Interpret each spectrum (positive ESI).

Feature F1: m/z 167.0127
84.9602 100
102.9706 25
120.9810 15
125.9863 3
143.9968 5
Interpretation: Likely inorganic or metal-containing ion. RT = 9.0 min

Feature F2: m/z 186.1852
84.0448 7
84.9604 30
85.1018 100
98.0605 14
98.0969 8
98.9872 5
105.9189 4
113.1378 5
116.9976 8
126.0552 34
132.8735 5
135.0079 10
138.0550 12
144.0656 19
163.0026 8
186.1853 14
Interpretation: The ion is C11H24NO+. RT = 9.1 min

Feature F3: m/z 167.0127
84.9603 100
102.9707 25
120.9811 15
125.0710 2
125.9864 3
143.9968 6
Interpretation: Likely inorganic or metal-containing ion. RT = 6.2 min

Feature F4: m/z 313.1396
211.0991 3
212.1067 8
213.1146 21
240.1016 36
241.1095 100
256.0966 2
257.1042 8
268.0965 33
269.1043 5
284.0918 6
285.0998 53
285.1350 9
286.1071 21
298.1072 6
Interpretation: Likely metal adduct ion. RT = 9.5 min

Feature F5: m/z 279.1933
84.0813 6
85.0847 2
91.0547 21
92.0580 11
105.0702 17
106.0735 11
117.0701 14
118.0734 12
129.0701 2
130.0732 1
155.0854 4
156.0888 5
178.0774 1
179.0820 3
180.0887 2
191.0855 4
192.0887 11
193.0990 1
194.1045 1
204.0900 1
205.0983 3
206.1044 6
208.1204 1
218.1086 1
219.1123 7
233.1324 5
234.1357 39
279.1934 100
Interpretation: The ion is C20H24N+. What was isolated is the M+1 isotope of that ion. RT = 7.5 min

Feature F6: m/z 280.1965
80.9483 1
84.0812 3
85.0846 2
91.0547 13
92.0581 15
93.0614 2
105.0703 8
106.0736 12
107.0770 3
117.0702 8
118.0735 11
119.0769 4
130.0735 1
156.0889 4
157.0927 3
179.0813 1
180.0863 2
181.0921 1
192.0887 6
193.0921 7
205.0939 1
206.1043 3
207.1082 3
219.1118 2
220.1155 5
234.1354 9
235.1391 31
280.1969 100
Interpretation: Precursor loses C2H7N to 235.1391. No confident formula. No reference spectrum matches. RT = 7.5 min

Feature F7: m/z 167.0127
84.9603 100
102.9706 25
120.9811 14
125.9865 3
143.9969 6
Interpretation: Likely inorganic or metal-containing ion. RT = 8.1 min

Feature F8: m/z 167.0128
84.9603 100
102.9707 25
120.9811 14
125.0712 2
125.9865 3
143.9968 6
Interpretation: Likely inorganic or metal-containing ion. RT = 5.5 min

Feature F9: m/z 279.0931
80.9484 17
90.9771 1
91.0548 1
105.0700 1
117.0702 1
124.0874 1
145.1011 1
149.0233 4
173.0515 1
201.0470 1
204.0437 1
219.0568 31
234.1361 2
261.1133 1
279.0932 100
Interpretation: The ion is C18H16OP+. RT = 8.4 min

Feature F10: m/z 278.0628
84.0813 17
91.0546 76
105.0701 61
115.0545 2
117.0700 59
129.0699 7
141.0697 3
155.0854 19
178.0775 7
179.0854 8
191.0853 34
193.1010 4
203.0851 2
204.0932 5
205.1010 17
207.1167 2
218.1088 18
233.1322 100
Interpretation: Small ions: 91.0546 C7H7+, 84.0813 C5H10N+. No confident formula. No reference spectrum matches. RT = 7.4 min

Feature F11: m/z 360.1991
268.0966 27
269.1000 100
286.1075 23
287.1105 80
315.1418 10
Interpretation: Precursor loses C2H7N to 315.1418. Ranked ion formulas (unconfirmed): C21H30NO2S+ (score 0.14, explains 33%). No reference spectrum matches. RT = 9.5 min

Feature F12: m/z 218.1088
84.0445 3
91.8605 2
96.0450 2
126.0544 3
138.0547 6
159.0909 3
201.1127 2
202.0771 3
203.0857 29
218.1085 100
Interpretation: No confident formula. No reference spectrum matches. RT = 7.4 min

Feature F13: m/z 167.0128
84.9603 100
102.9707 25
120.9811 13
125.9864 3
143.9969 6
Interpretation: Likely inorganic or metal-containing ion. RT = 7.0 min

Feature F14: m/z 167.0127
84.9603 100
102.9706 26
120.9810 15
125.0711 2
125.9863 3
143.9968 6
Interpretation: Likely inorganic or metal-containing ion. RT = 5.8 min

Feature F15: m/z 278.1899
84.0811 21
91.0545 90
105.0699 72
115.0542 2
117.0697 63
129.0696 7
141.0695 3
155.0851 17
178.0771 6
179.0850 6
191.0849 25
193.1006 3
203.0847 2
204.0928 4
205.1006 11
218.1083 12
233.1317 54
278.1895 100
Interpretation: Ranked ion formulas (unconfirmed): C20H24N+ (score 0.84, explains 45%). The first would be C20H23N as [M+H]+. Under C20H24N+: peaks explained: 155.0851 C12H11+, 129.0696 C10H9+, 117.0697 C9H9+, 105.0699 C8H9+, 91.0545 C7H7+, 84.0811 C5H10N+. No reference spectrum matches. RT = 7.4 min

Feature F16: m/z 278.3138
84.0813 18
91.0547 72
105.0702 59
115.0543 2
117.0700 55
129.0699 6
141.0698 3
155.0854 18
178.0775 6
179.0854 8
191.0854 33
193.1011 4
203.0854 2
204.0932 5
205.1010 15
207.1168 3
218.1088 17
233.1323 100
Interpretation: No confident formula. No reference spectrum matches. RT = 7.5 min

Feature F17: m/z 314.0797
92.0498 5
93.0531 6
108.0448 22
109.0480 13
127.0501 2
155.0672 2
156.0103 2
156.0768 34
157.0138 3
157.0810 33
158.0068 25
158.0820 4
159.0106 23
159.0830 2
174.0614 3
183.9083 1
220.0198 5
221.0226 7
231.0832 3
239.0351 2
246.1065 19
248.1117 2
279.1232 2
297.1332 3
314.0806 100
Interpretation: Small ions: 157.0138 C6H5O5+, 156.0768 C6H10N3O2+, 127.0501 C5H7N2O2+, 108.0448 C6H6NO+, 92.0498 C6H6N+. No confident formula. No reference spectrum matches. RT = 6.2 min

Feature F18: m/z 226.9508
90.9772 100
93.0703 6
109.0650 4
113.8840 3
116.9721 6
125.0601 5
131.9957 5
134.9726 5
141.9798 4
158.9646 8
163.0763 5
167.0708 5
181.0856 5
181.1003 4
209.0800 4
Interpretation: Reads as salt cluster ion (C3H3O6Na4+). This scan alone may not settle the call. RT = 9.5 min

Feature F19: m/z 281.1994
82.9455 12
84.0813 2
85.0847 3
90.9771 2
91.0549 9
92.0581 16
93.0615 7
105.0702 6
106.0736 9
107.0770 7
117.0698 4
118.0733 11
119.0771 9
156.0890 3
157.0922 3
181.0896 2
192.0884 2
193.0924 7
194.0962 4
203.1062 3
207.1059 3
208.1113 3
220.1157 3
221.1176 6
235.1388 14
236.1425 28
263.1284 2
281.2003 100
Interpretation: Precursor loses C2H7N to 236.1425. Small ions: 117.0698 C9H9+, 105.0702 C8H9+, 91.0549 C7H7+, 84.0813 C5H10N+. No confident formula. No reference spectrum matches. RT = 7.5 min

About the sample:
Mass spectrometer: Q Exactive
Preparation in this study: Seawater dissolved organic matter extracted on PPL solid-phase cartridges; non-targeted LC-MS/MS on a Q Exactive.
Run type: pooled QC
Title: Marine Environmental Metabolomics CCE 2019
